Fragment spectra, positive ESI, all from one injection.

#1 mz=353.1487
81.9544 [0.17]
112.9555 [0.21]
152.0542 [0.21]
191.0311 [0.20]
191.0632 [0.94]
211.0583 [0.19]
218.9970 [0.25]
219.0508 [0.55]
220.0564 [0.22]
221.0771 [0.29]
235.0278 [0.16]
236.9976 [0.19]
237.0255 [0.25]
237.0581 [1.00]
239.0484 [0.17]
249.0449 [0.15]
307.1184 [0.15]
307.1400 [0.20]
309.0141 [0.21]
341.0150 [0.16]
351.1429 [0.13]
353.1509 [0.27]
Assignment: Tentative composition C20H21N2O4+. A better scan would help confirm this. Some main peaks are unassigned, so the spectrum may be mixed. RT = 1.0 min

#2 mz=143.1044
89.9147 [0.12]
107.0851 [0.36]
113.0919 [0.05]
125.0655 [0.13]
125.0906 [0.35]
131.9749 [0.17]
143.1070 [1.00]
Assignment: Tentative composition C8H15O2+. A better scan would help confirm this. RT = 1.9 min

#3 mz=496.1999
133.0514 [0.23]
165.0834 [0.13]
183.0620 [0.13]
185.0314 [0.14]
185.0743 [0.54]
193.0877 [0.17] <C11H13O3+>
197.1079 [0.13]
201.1464 [0.13] <C11H21O3+>
209.0822 [0.25] <C11H13O4+>
210.0852 [0.18]
211.0670 [0.13]
229.0759 [0.16]
235.0614 [0.15] <C12H11O5+>
251.0852 [0.20]
251.1228 [0.47]
266.0360 [0.14] <C4H12NO12+>
317.1281 [0.26]
337.0378 [0.16] <C11H13O12+>
337.1011 [1.00]
338.1040 [0.25]
339.2222 [0.17]
479.2821 [0.13]
Assignment: Tentative composition C20H34NO13+. A better scan would help confirm this. Estimated probability 0.89. RT = 2.3 min

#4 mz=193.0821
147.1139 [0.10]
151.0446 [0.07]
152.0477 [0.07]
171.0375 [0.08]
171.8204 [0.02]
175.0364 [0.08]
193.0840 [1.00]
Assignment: Tentative composition C9H14NaO3+. This ion alone may not settle the call. RT = 2.4 min

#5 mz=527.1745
181.0511 [1.00] <C9H9O4+>
182.0499 [0.08]
185.0835 [0.26]
199.0408 [0.05] <C12H7O3+>
199.0622 [0.10] <C9H11O5+>
200.0664 [0.04]
241.0680 [0.05] <C11H13O6+>
265.1351 [0.06]
267.1509 [0.18]
268.1653 [0.06]
281.0858 [0.04]
281.1340 [0.12] <C22H17+>
283.1435 [0.10]
284.1462 [0.05]
289.1313 [0.04]
325.0922 [0.05] <C15H17O8+>
337.1010 [0.07] <C9H21O13+>
343.1032 [0.11] <C15H19O9+>
365.1394 [0.07] <C22H21O5+>
373.0685 [0.04]
525.2762 [0.13]
527.1757 [0.03] <precursor>
Assignment: Tentatively COc1cc(C(=O)OCC2OC(Oc3cc(OC)c(OC)c(OC)c3)C(O)C(O)C2O)cc(OC)c1O or a related isomer (C24H30O13, [M+H]+). Class: Tannins. Estimated probability 0.52. RT = 2.8 min.
Ranked candidates for C24H30O13 [M+H]+: 6% COc1cc(OC)c(OC2OC(COC(=O)c3cc(OC)c(O)c(OC)c3)C(O)C(O)C2O)c(OC)c1 (in silico) | 4% COc1cc(C(=O)OCC2OC(Oc3cc(OC)c(OC)c(OC)c3)C(O)C(O)C2O)cc(OC)c1O | 90% something else

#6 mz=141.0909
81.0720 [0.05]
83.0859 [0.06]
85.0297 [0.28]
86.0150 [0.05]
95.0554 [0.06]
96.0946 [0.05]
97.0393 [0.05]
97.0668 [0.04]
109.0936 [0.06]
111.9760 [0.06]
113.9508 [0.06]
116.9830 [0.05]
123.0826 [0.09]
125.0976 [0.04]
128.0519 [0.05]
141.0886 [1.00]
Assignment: Mass differences fit C4H8 to 85.0297. Small ions: 125.0976 C8H13O+, 85.0297 C4H5O2+, 83.0859 C6H11+. RT = 2.9 min

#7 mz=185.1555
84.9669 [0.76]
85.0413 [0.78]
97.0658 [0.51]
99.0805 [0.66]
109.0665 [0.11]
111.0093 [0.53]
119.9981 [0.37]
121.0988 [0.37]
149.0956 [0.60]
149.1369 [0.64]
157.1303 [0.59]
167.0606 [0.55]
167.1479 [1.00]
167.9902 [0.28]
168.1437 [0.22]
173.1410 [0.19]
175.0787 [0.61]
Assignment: Unknown. RT = 3.2 min

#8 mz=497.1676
151.0403 [1.00] <C8H7O3+>
152.0448 [0.13]
160.9940 [0.10] <CH5O9+>
169.0357 [0.11] <C4H9O7+>
169.0554 [0.20]
185.0775 [0.46]
251.1603 [0.17]
254.0686 [0.09]
261.1219 [0.09]
266.1024 [0.10]
267.1178 [0.35] <C21H15+>
267.1551 [0.17]
289.0946 [0.16] <C12H17O8+>
290.0908 [0.12]
295.0797 [0.16] <C14H15O7+>
295.1885 [0.14]
296.0305 [0.11]
313.0938 [0.32] <C14H17O8+>
314.0913 [0.17]
326.1779 [0.09]
337.0720 [0.29]
337.1093 [0.21]
Assignment: Tentatively COc1cc(C(=O)OCC2OC(Oc3cc(OC)c(OC)c(OC)c3)C(O)C(O)C2O)ccc1O or a related isomer (C23H28O12, [M+H]+). A better scan would help confirm this. Estimated probability 0.51. RT = 3.3 min.
Ranked candidates for C23H28O12 [M+H]+: 36% COc1cc(C(=O)OCC2OC(Oc3cc(OC)c(OC)c(OC)c3)C(O)C(O)C2O)ccc1O | 64% something else

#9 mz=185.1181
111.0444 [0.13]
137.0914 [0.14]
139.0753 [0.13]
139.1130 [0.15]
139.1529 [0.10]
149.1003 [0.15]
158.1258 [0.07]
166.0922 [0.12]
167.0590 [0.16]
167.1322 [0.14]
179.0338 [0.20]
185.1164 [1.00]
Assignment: Tentative composition C10H17O3+. A better scan would help confirm this. RT = 3.5 min

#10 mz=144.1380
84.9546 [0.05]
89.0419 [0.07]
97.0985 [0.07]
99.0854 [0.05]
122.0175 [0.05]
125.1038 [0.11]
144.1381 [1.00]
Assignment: Tentative composition C8H18NO+. RT = 3.5 min

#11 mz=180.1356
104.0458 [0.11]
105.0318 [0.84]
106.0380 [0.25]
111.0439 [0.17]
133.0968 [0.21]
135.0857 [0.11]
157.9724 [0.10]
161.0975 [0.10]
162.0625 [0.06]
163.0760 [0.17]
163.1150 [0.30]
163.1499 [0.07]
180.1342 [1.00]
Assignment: Tentative composition C9H19NNaO+. This ion alone may not settle the call. RT = 3.7 min

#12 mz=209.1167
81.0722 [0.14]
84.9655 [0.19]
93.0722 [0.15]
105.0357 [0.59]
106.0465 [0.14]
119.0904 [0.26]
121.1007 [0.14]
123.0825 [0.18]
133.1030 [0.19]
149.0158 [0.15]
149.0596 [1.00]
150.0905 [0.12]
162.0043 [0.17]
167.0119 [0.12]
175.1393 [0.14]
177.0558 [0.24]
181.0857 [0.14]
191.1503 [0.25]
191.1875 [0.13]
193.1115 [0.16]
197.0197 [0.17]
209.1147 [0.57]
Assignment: Tentative composition C12H17O3+. A better scan would help confirm this. Some main peaks are unassigned, so the spectrum may be mixed. RT = 3.9 min

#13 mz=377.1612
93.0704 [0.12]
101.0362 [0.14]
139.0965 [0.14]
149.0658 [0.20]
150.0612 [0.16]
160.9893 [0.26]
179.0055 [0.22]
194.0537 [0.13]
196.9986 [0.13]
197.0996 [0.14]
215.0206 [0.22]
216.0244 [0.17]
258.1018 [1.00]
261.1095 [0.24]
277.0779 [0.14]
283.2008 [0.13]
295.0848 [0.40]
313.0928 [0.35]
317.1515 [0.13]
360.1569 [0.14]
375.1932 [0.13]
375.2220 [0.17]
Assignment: Mass differences fit C6H12O6 to 197.0996. Small ions: 93.0704 C7H9+. RT = 4.1 min

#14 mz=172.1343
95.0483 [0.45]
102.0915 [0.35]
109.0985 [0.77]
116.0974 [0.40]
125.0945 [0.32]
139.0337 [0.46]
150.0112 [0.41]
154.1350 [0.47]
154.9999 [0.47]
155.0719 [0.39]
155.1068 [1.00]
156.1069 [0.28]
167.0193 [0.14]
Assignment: Ion formula C9H18NO2+; adduct and structure open. A better scan would help confirm this. RT = 4.3 min

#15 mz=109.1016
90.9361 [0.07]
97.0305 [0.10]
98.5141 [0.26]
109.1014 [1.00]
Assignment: Tentative composition C8H13+. May be an in-source fragment. RT = 4.4 min

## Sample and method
Source given for the study: environmental samples
Mass spectrometer: maXis
Treatment: cadaver decomposition
Setting: semi-arid steppe facility
Material: soil swab near human cadaver
Method: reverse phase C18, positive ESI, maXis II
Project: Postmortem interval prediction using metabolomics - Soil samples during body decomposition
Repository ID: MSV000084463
